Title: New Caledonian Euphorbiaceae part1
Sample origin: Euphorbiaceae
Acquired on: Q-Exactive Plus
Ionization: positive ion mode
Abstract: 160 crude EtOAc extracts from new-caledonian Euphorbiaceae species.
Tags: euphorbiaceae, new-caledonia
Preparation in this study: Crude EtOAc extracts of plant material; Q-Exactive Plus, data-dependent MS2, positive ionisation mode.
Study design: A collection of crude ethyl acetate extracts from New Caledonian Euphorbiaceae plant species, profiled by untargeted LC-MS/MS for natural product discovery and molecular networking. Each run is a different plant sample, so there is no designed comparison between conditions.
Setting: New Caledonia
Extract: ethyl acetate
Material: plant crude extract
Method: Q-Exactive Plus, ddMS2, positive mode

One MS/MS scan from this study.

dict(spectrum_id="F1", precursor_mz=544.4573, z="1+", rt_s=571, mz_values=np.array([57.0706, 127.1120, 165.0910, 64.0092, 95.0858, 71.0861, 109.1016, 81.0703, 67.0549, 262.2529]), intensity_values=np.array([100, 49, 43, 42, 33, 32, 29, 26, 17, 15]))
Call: By mass alone: 127.1120 C8H15O+, 109.1016 C8H13+, 95.0858 C7H11+, 81.0703 C6H9+, 71.0861 C5H11+, 67.0549 C5H7+, 57.0706 C4H9+.
